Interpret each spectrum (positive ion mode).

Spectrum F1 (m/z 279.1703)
- VS (70-100%): 72.0805 [C4H10N+],120.0805 [C8H10N+ (C7H13NO3 lost)],180.1017 [C10H14NO2+ (C5H9NO lost)]
- W (0-10%): 279.1709 [C15H23N2O3+ precursor],163.0751 [C10H11O2+ (C5H12N2O lost)],173.0960 [C12H13O+ (C3H10N2O2 lost)],132.1017 [C6H14NO2+ (C9H9NO lost)],219.1014 [C13H15O3+ (C2H8N2 lost)],159.0803 [C11H11O+ (C4H12N2O2 lost)],201.0909 [C13H13O2+ (C2H10N2O lost)],121.0646 [C8H9O+ (C7H14N2O2 lost)],219.0649,215.1067,233.1170
Result: [M+H]+ of C15H22N2O3; a weak lead is COC(=O)C(Cc1ccccc1)NC(=O)C(N)C(C)C or something close to it. Class: Carboxylic acids and derivatives. Retention 244 s.
Possible structures for C15H22N2O3 [M+H]+ (probability): 0.56 COC(=O)C(Cc1ccccc1)NC(=O)C(N)C(C)C; 0.08 methyl 2-(2-aminopentanoylamino)-3-phenylpropanoate, CCCC(N)C(=O)NC(Cc1ccccc1)C(=O)OC; 0.36 other

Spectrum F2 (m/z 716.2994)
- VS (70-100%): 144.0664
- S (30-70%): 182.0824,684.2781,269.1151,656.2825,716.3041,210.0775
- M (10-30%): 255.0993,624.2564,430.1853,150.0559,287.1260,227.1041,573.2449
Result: Best ion formula, uncertain: C30H46N5O15+. Retention 245 s.

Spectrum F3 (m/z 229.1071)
- VS (70-100%): 169.0857 [C9H13O3+ (C2H4O2 lost)]
- S (30-70%): 137.0596 [C8H9O2+ (C3H8O3 lost)],55.0177 [C3H3O+ (C8H14O4 lost)],115.0387 [C5H7O3+ (C6H10O2 lost)],109.0646 [C7H9O+ (C4H8O4 lost)]
- M (10-30%): 93.0696 [C7H9+ (C4H8O5 lost)],165.0545 [C9H9O3+ (C2H8O2 lost)],95.0489 [C6H7O+ (C5H10O4 lost)],183.1166,87.0438 [C4H7O2+ (C7H10O3 lost)],151.0753 [C9H11O2+ (C2H6O3 lost)],91.0540 [C7H7+ (C4H10O5 lost)],201.0908,81.0696 [C6H9+ (C5H8O5 lost)]
Result: C11H17O5+; most likely C11H16O5 as [M+H]+. No structure assigned. Retention 245 s.

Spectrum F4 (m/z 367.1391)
- VS (70-100%): 335.1247
- S (30-70%): 349.1402,164.0705,196.0966,215.1065 [C14H15O2+ (C4H8O6 lost)],243.1014 [C15H15O3+ (C3H8O5 lost)],335.1602,321.1336 [C17H21O6+ (CH2O2 lost)],307.1302,289.1067 [C16H17O5+ (C2H6O3 lost)],317.1136,201.0908 [C13H13O2+ (C5H10O6 lost)],124.0755,303.1228 [C17H19O5+ (CH2O2 + H2O lost)]
Result: Best ion formula, uncertain: C18H23O8+. Retention 246 s.

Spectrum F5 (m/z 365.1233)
- VS (70-100%): 333.1443,365.1249 [C18H21O8+ precursor]
- S (30-70%): 348.1805,347.1239,347.1615,319.1182 [C17H19O6+ (CH2O2 lost)],333.1077,245.1171 [C15H17O3+ (C3H4O5 lost)],217.0859 [C13H13O3+ (C5H8O5 lost)],213.0910 [C14H13O2+ (C4H8O6 lost)],231.1014 [C14H15O3+ (C4H6O5 lost)],201.0910 [C13H13O2+ (C5H8O6 lost)],273.1119 [C16H17O4+ (C2H4O4 lost)],259.0964 [C15H15O4+ (C3H6O4 lost)]
Result: Best ion formula, uncertain: C18H21O8+. May be an in-source fragment. Retention 249 s.

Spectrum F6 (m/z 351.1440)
- VS (70-100%): 319.1289
- S (30-70%): 291.1343,231.1014 [C14H15O3+ (C4H8O4 lost)],333.1461,273.1118 [C16H17O4+ (C2H6O3 lost)],217.0859 [C13H13O3+ (C5H10O4 lost)],245.1171 [C15H17O3+ (C3H6O4 lost)],227.1064 [C15H15O2+ (C3H8O5 lost)],213.0909 [C14H13O2+ (C4H10O5 lost)]
- M (10-30%): 287.1275 [C17H19O4+ (CH2O2 + H2O lost)],259.0962 [C15H15O4+ (C3H8O3 lost)],305.1384 [C17H21O5+ (CH2O2 lost)],305.1017 [C16H17O6+ (C2H6O lost)],175.0754 [C11H11O2+ (C7H12O5 lost)]
Result: C18H23O7+; most likely C18H22O7 as [M+H]+. No structure assigned. Retention 249 s.

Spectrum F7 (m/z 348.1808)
- VS (70-100%): 348.1805 [C19H26NO5+ precursor]
- S (30-70%): 304.1906 [C18H26NO3+ (CO2 lost)]
- M (10-30%): 200.1432 [C14H18N+ (C5H8O5 lost)],330.1346
- W (0-10%): 330.1695 [C19H24NO4+ (H2O lost)],313.1279,316.1186,187.1355 [C13H17N+•],302.1398,288.1232 [C16H18NO4+ (C3H8O lost)],169.0856 [C9H13O3+ (C10H13NO2 lost)],270.1130 [C16H16NO3+ (C3H10O2 lost)],330.0982,109.0646 [C7H9O+]
Result: C19H26NO5+; most likely C19H25NO5 as [M+H]+. No structure assigned. Retention 250 s.

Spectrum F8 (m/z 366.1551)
- VS (70-100%): 366.1546 [C18H24NO7+ precursor]
- S (30-70%): 348.1446 [C18H22NO6+ (H2O lost)]
- M (10-30%): 334.1288 [C17H20NO6+ (CH4O lost)],348.1089,288.1236 [C16H18NO4+ (C2H6O3 lost)],306.1339 [C16H20NO5+ (C2H4O2 lost)],320.1504,349.1291,348.1810,316.1185 [C17H18NO5+ (CH6O2 lost)],302.1391 [C17H20NO4+ (CH2O2 + H2O lost)],334.0921,330.1339 [C18H20NO5+ (2 H2O lost)],159.1125
Result: C18H24NO7+; most likely C18H23NO7 as [M+H]+. No structure assigned. Retention 252 s.

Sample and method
Instrument: Orbitrap Fusion Lumos
Preparation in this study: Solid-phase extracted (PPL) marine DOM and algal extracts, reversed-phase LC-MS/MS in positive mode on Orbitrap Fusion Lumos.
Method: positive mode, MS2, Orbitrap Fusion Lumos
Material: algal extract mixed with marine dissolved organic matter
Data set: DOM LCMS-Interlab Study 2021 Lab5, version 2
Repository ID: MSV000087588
